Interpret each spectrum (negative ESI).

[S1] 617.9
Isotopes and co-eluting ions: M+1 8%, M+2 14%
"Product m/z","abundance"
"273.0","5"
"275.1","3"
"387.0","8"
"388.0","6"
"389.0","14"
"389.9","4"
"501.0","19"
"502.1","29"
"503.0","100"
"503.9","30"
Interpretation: Likely inorganic or metal-containing ion. Estimated probability 0.80. Retention 9.5 min. Collision energy 35.

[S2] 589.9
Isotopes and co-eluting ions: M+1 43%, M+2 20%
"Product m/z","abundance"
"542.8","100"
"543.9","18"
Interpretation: Likely inorganic or metal-containing ion. Estimated probability 0.65. Retention 9.5 min. Collision energy 35.

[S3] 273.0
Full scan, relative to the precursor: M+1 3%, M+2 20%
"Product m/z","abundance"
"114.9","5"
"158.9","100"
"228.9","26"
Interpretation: Likely inorganic or metal-containing ion. Estimated probability 0.65. Retention 9.5 min. Collision energy 35.

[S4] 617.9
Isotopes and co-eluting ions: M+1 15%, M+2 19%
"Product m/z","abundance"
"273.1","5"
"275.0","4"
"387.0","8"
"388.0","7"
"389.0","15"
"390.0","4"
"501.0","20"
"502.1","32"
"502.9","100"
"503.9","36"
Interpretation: Likely inorganic or metal-containing ion. A better scan would help confirm this. Estimated probability 0.78. Retention 9.6 min. Collision energy 35.

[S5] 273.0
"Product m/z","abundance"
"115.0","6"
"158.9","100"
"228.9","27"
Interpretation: Likely inorganic or metal-containing ion. Estimated probability 0.65. Retention 9.6 min. Collision energy 35.

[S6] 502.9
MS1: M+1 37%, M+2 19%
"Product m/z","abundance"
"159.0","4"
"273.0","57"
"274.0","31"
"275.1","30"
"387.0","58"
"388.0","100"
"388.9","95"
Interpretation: Likely inorganic or metal-containing ion. Estimated probability 0.80. Retention 9.7 min. Collision energy 35.

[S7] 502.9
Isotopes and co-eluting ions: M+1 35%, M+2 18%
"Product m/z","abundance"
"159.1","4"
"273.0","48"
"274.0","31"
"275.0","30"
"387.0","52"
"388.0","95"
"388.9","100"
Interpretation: Likely inorganic or metal-containing ion. Estimated probability 0.80. Retention 9.7 min. Collision energy 35.

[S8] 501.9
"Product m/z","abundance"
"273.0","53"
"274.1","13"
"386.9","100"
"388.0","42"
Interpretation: Likely inorganic or metal-containing ion. Estimated probability 0.65. Retention 9.7 min. Collision energy 35.

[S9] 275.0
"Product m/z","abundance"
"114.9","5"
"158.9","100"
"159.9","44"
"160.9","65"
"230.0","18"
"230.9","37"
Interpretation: Likely inorganic or metal-containing ion. Estimated probability 0.65. The spectrum may be mixed. Retention 9.8 min. Collision energy 35.

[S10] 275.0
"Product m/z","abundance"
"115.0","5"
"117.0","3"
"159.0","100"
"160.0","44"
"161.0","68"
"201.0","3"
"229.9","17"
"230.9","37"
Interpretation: Likely inorganic or metal-containing ion. Estimated probability 0.65. The spectrum may be mixed. Retention 9.8 min. Collision energy 35.

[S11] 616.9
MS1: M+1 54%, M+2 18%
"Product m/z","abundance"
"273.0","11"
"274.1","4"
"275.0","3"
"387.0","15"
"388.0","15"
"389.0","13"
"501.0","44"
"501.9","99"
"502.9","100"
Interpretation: Likely inorganic or metal-containing ion. Estimated probability 0.65. Retention 9.8 min. Collision energy 35.

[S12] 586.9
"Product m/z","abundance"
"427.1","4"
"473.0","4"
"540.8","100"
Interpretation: Likely inorganic or metal-containing ion. Estimated probability 0.65. Retention 9.8 min. Collision energy 35.

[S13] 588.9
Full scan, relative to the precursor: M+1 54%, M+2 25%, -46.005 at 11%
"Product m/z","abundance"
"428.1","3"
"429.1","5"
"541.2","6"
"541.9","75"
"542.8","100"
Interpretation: Likely inorganic or metal-containing ion. Estimated probability 0.65. Retention 9.8 min. Collision energy 35.

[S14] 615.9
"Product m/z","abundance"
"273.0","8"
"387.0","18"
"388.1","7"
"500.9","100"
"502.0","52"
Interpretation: Likely inorganic or metal-containing ion. Estimated probability 0.65. Retention 9.8 min. Collision energy 35.

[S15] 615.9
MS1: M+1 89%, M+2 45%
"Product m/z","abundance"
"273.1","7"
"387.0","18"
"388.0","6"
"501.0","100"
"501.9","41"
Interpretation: Likely inorganic or metal-containing ion. Estimated probability 0.65. Retention 9.9 min. Collision energy 35.

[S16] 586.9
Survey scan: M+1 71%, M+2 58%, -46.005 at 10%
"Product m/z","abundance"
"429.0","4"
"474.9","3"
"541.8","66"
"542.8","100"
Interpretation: Likely inorganic or metal-containing ion. Estimated probability 0.65. Retention 9.9 min. Collision energy 35.

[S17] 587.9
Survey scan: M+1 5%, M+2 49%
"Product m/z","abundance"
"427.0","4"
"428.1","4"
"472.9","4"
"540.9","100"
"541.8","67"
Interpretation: Likely inorganic or metal-containing ion. Estimated probability 0.65. Retention 9.9 min. Collision energy 35.

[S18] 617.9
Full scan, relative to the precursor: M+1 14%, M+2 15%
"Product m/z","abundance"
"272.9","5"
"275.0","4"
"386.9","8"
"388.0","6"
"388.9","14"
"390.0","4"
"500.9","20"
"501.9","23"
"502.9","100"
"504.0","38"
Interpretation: Likely inorganic or metal-containing ion. Estimated probability 0.65. Retention 9.9 min. Collision energy 35.

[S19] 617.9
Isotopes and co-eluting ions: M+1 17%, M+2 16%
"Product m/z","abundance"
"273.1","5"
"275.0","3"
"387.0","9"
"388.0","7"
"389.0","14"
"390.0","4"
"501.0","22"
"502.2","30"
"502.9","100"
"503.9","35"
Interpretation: Likely inorganic or metal-containing ion. Estimated probability 0.65. Retention 10.0 min. Collision energy 35.

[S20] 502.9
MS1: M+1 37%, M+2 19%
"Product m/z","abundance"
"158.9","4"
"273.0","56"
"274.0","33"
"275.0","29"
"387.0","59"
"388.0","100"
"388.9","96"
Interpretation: Likely inorganic or metal-containing ion. Estimated probability 0.65. Retention 10.1 min. Collision energy 35.

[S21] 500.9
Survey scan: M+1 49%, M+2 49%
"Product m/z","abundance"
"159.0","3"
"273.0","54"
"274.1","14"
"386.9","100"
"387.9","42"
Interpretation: Likely inorganic or metal-containing ion. Estimated probability 0.65. Retention 10.1 min. Collision energy 35.

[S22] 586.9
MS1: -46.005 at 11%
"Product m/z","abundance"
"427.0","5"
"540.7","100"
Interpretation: Likely inorganic or metal-containing ion. Estimated probability 0.65. Retention 10.2 min. Collision energy 35.

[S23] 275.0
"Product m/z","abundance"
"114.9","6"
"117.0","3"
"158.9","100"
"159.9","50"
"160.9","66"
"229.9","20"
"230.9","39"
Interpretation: Likely inorganic or metal-containing ion. Estimated probability 0.65. The spectrum may be mixed. Retention 10.2 min. Collision energy 35.

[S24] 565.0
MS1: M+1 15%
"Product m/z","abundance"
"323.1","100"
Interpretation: Best ion formula, uncertain: C15H23N2O17P2-. Estimated probability 0.63. Retention 10.5 min. Collision energy 35.
Possible structures for C15H24N2O17P2 [M-H]- (probability): Uridine diphosphate glucose, O=c1nc(O)ccn1C1OC(COP(=O)(O)OP(=O)(O)OC2OC(CO)C(O)C(O)C2O)C(O)C1O, p=13%; O=c1ccn(C2OC(COP(=O)(O)OP(=O)(O)OC3OC(C(O)CO)C(O)C3O)C(O)C2O)c(=O)[nH]1, p=3%; not listed, p=84%

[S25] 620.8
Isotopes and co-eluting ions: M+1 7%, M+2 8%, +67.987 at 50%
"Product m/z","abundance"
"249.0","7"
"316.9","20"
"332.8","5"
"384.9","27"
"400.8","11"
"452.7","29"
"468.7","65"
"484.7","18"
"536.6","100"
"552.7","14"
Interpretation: Likely inorganic or metal-containing ion. Estimated probability 0.65. Retention 10.6 min. Collision energy 35.

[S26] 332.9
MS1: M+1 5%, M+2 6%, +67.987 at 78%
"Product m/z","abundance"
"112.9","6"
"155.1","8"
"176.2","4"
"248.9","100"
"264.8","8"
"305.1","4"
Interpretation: Likely inorganic or metal-containing ion. Estimated probability 0.65. Retention 10.6 min. Collision energy 35.

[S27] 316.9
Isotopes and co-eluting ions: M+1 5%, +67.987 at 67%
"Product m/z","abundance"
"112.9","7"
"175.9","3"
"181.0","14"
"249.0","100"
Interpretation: Likely inorganic or metal-containing ion. Estimated probability 0.65. Retention 10.6 min. Collision energy 35.

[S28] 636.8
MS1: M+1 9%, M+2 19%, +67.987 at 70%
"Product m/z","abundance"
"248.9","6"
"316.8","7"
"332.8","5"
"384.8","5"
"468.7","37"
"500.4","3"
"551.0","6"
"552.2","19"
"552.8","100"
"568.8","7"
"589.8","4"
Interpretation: Likely inorganic or metal-containing ion. Estimated probability 0.65. Retention 10.6 min. Collision energy 35.

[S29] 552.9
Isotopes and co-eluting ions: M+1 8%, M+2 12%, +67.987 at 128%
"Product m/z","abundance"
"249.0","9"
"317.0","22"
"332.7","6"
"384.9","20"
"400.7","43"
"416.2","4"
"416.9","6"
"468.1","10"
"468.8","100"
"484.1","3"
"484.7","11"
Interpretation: Likely inorganic or metal-containing ion. Estimated probability 0.65. Retention 10.6 min. Collision energy 35.

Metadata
Listed for the study as a whole: food metagenome, blank sample
Acquired on: LTQ-FT (Thermo Fisher Scientific)
Sample metadata: organism: food metagenome; food: Tofu
Dataset: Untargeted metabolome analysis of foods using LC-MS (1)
